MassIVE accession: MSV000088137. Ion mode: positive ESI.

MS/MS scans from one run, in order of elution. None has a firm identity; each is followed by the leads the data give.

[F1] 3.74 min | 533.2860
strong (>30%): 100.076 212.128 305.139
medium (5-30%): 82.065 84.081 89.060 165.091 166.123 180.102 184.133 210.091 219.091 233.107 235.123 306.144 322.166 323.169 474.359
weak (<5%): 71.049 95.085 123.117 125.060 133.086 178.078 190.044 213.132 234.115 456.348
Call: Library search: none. Candidate ion formulas, none certain: C28H41N2O8+ 0.45. Low-mass fragments fit 166.123 C10H16NO+, 100.076 C5H10NO+, 89.060 C4H9O2+, 84.081 C5H10N+, 82.065 C5H8N+.

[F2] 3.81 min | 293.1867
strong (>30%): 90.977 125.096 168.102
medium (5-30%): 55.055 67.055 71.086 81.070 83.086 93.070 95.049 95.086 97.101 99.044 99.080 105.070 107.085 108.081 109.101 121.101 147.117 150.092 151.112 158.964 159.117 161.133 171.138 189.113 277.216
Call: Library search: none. No confident formula. Low-mass fragments fit 171.138 C10H19O2+, 161.133 C12H17+, 159.117 C12H15+, 151.112 C10H15O+, 150.092 C9H12NO+, 147.117 C11H15+, 125.096 C8H13O+, 121.101 C9H13+, 109.101 C8H13+, 108.081 C7H10N+, 107.085 C8H11+, 105.070 C8H9+, 99.080 C6H11O+, 99.044 C5H7O2+, 97.101 C7H13+, 95.086 C7H11+, 95.049 C6H7O+, 93.070 C7H9+, 83.086 C6H11+, 81.070 C6H9+, 71.086 C5H11+, 67.055 C5H7+, 55.055 C4H7+.

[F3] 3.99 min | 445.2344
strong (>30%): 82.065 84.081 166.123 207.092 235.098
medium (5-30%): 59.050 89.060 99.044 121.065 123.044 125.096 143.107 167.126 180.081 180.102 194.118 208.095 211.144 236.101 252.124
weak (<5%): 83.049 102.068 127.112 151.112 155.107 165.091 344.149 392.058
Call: Ion C25H29N6O2+, likely [M+H]+ of C25H28N6O2; structure open. Class: Benzene and substituted derivatives.
Candidates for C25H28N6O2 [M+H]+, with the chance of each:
  CCCCC(=O)NC1(C(=O)NCc2ccc(-c3ccccc3-c3nn[nH]n3)cc2)CC=CC1 (in silico) (12%)
  something else (88%)
Peak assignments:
  59.050 = C3H7O+
  82.065 = C5H8N+
  83.049 = C5H7O+
  84.081 = C5H10N+
  99.044 = C5H7O2+
  121.065 = C8H9O+
  123.044 = C7H7O2+
  125.096 = C8H13O+
  127.112 = C8H15O+
  143.107 = C8H15O2+
  151.112 = C10H15O+
  155.107 = C9H15O2+
  165.091 = C10H13O2+
  166.123 = C10H16NO+
  180.081 = C13H10N+
  180.102 = C10H14NO2+
  194.118 = C11H16NO2+
  207.092 = C14H11N2+
  211.144 = C11H19N2O2+
  235.098 = C14H11N4+
  252.124 = C14H14N5+ (C11H15NO2 lost)

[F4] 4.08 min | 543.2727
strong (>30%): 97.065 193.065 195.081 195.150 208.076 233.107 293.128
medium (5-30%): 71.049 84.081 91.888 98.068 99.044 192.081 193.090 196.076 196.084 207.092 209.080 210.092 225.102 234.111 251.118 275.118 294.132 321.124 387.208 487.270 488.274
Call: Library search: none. No confident formula. Low-mass fragments fit 99.044 C5H7O2+, 97.065 C6H9O+, 84.081 C5H10N+, 71.049 C4H7O+.

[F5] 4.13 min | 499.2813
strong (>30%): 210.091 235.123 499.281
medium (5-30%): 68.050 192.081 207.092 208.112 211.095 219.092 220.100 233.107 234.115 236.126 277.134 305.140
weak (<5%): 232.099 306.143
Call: Ion formula probably C29H35N6O2+.
Peak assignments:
  68.050 = C4H6N+
  192.081 = C14H10N+
  207.092 = C14H11N2+
  208.112 = C15H14N+
  210.091 = C14H12NO+
  219.092 = C15H11N2+
  233.107 = C16H13N2+
  235.123 = C16H15N2+
  277.134 = C18H17N2O+
  305.140 = C18H17N4O+ (C11H18N2O lost)
  499.281 = C29H35N6O2+ (precursor)

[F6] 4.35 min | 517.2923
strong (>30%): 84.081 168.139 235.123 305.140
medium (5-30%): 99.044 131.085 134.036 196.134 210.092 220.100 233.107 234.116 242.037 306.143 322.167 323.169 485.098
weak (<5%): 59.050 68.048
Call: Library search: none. No confident formula. Low-mass fragments fit 168.139 C10H18NO+, 131.085 C10H11+, 99.044 C5H7O2+, 84.081 C5H10N+.

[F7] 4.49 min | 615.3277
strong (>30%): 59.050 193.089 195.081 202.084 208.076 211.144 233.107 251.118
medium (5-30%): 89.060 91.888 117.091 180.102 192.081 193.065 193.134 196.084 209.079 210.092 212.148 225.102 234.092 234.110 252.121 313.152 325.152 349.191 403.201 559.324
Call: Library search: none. Candidate ion formulas, none certain: C33H47N2O9+ 0.27. Low-mass fragments fit 117.091 C6H13O2+, 89.060 C4H9O2+, 59.050 C3H7O+.

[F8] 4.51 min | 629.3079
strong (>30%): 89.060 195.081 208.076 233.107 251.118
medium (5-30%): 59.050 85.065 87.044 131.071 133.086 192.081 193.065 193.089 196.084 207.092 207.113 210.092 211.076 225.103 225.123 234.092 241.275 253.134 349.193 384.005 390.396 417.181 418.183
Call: Ion formula probably C34H41N6O6+.
Peak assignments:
  59.050 = C3H7O+
  85.065 = C5H9O+
  87.044 = C4H7O2+
  131.071 = C6H11O3+
  192.081 = C14H10N+
  193.065 = C14H9O+
  195.081 = C14H11O+
  207.092 = C14H11N2+
  207.113 = C11H15N2O2+
  208.076 = C14H10NO+
  210.092 = C14H12NO+
  211.076 = C14H11O2+
  225.103 = C14H13N2O+
  225.123 = C11H17N2O3+
  233.107 = C16H13N2+
  234.092 = C16H12NO+
  251.118 = C16H15N2O+
  253.134 = C16H17N2O+
  417.181 = C25H25N2O4+

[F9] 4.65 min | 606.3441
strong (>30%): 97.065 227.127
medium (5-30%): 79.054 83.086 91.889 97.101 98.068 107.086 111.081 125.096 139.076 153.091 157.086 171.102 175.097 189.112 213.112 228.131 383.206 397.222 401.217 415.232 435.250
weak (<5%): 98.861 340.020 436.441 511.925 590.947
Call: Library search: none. No confident formula. Low-mass fragments fit 171.102 C9H15O3+, 157.086 C8H13O3+, 139.076 C8H11O2+, 125.096 C8H13O+, 111.081 C7H11O+, 107.086 C8H11+, 97.101 C7H13+, 97.065 C6H9O+, 83.086 C6H11+, 79.054 C6H7+.

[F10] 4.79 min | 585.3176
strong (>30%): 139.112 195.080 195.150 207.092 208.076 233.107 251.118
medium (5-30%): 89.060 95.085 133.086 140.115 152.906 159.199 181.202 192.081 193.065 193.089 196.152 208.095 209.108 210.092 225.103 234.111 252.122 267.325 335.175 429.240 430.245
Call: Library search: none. Candidate ion formulas, none certain: C32H45N2O8+ 0.23. Low-mass fragments fit 139.112 C9H15O+, 133.086 C6H13O3+, 95.085 C7H11+, 89.060 C4H9O2+.
